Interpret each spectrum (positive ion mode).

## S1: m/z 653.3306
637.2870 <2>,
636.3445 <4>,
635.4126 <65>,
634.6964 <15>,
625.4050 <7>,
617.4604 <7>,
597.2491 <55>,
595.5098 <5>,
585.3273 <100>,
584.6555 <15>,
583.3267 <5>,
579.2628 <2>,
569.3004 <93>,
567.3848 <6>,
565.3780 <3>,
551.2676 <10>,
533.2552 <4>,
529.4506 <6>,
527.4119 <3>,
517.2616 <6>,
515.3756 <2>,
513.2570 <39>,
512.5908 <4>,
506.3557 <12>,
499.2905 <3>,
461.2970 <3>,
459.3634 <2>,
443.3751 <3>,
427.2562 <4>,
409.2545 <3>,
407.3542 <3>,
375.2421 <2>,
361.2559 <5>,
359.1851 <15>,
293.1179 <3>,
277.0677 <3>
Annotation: Ion formula probably C33H50N4NaO6S+. This scan alone may not settle the call. RT = 8.8 min

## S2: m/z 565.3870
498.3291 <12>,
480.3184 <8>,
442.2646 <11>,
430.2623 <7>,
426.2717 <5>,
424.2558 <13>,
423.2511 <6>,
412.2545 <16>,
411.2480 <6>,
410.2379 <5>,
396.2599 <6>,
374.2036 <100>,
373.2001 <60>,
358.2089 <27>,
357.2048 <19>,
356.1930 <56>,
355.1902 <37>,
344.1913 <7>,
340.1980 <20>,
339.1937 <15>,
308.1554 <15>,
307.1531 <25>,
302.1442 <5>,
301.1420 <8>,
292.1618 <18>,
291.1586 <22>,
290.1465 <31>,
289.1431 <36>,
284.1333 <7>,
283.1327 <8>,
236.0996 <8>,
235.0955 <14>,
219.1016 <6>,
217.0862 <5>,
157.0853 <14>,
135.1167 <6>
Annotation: Ion formula probably C36H53O5+. RT = 8.8 min

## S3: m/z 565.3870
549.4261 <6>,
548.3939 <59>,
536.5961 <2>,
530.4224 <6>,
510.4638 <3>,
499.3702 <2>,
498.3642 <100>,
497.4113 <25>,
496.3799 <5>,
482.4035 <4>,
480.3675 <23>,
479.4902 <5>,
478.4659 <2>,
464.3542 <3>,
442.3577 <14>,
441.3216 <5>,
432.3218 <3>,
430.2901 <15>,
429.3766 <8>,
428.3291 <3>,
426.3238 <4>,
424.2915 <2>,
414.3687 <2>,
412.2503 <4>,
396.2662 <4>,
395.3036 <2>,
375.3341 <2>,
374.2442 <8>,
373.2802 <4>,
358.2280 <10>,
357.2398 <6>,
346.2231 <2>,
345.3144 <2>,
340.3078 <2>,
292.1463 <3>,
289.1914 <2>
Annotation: Ion formula probably C36H53O5+. This scan alone may not settle the call. Much of the strong signal is not assigned to this ion. RT = 8.8 min

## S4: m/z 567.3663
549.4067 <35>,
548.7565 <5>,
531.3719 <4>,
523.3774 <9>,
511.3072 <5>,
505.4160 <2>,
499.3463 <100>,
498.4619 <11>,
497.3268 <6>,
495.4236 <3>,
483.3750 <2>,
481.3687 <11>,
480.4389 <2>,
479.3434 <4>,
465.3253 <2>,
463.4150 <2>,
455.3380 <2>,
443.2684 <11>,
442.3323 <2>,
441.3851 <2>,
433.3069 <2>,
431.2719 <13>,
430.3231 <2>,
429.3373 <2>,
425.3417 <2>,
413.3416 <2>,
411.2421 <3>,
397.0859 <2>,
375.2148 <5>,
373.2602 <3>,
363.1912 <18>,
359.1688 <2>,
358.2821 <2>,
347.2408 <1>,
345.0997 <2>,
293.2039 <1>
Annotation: Ion formula probably C35H51O6+. This scan alone may not settle the call. RT = 8.8 min

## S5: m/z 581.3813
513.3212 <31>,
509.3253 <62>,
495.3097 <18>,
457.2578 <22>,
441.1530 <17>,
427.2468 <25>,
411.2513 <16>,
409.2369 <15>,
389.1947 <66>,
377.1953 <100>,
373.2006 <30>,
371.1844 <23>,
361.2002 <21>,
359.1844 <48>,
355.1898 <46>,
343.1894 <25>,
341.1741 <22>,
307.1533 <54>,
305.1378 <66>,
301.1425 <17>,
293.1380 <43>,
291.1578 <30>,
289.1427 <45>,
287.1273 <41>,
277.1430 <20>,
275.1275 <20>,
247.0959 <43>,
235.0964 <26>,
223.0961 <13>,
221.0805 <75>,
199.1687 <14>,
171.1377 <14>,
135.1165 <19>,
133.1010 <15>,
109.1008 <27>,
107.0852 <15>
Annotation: Ion formula probably C36H53O6+. RT = 8.8 min.
Peaks:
- 107.0852 = C8H11+
- 109.1008 = C8H13+
- 133.1010 = C10H13+
- 135.1165 = C10H15+
- 171.1377 = C10H19O2+
- 199.1687 = C12H23O2+
- 221.0805 = C12H13O4+
- 223.0961 = C12H15O4+
- 235.0964 = C13H15O4+
- 247.0959 = C14H15O4+
- 275.1275 = C16H19O4+
- 277.1430 = C16H21O4+
- 287.1273 = C17H19O4+
- 289.1427 = C17H21O4+
- 291.1578 = C17H23O4+
- 293.1380 = C16H21O5+
- 301.1425 = C18H21O4+
- 305.1378 = C17H21O5+
- 307.1533 = C17H23O5+
- 341.1741 = C21H25O4+
- 343.1894 = C21H27O4+
- 355.1898 = C22H27O4+
- 359.1844 = C21H27O5+
- 361.2002 = C21H29O5+
- 371.1844 = C22H27O5+
- 373.2006 = C22H29O5+
- 377.1953 = C21H29O6+
- 389.1947 = C22H29O6+
- 409.2369 = C26H33O4+
- 411.2513 = C26H35O4+
- 427.2468 = C26H35O5+
- 457.2578 = C27H37O6+
- 495.3097 = C31H43O5+ loss of C5H10O
- 509.3253 = C32H45O5+ loss of C4H8O
- 513.3212 = C31H45O6+ loss of C5H8

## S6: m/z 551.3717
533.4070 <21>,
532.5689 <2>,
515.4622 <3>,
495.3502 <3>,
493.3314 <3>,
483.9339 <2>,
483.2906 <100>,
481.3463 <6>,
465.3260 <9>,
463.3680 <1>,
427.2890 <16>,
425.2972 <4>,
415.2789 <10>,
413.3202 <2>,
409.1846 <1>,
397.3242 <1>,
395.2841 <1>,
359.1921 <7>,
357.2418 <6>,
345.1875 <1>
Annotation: Ion formula probably C35H51O5+. This scan alone may not settle the call. Much of the strong signal is not assigned to this ion. RT = 8.8 min

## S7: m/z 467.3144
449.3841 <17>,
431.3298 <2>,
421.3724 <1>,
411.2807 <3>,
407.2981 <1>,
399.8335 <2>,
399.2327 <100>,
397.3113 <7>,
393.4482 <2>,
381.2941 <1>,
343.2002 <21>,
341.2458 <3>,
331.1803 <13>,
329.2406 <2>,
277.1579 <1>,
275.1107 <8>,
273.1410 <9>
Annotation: Ion formula C30H43O4+; adduct and structure open. This scan alone may not settle the call. Much of the strong signal is not assigned to this ion. RT = 8.8 min

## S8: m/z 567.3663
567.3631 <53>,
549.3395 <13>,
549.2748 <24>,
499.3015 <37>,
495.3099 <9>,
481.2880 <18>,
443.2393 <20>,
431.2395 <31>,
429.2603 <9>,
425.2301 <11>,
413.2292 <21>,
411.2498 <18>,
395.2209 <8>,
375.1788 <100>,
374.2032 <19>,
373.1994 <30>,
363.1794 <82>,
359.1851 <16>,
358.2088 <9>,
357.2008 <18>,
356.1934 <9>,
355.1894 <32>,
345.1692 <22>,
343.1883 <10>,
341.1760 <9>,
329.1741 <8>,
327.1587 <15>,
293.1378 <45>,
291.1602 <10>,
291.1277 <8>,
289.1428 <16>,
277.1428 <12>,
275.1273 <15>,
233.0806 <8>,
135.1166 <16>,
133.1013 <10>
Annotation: C35H51O6+; most likely C35H50O6 as [M+H]+. No structure assigned. RT = 8.8 min.
Peaks:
- 133.1013 = C10H13+
- 135.1166 = C10H15+
- 233.0806 = C13H13O4+
- 275.1273 = C16H19O4+
- 277.1428 = C16H21O4+
- 289.1428 = C17H21O4+
- 293.1378 = C16H21O5+
- 327.1587 = C20H23O4+
- 329.1741 = C20H25O4+
- 343.1883 = C21H27O4+
- 345.1692 = C20H25O5+
- 355.1894 = C22H27O4+
- 359.1851 = C21H27O5+
- 363.1794 = C20H27O6+
- 373.1994 = C22H29O5+
- 375.1788 = C21H27O6+
- 395.2209 = C25H31O4+
- 411.2498 = C26H35O4+
- 413.2292 = C25H33O5+
- 425.2301 = C26H33O5+
- 429.2603 = C26H37O5+
- 495.3099 = C31H43O5+ loss of C4H8O
- 567.3631 = C35H51O6+ precursor

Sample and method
Source given for the study: soil microbial community
Acquired on: LTQ Orbitrap Velos Pro
Preparation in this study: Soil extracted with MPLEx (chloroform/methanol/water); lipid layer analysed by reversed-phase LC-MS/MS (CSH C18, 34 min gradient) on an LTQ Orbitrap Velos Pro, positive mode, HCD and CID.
Sample metadata: time: 30 min after wet-up; method: LC-MS/MS positive mode, reversed-phase lipidomics; treatment: rewetting with water to 19% gravimetric water; material: arid grassland soil
Title: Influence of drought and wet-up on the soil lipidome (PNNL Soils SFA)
Keywords: soil lipidomics, drought, wet-up
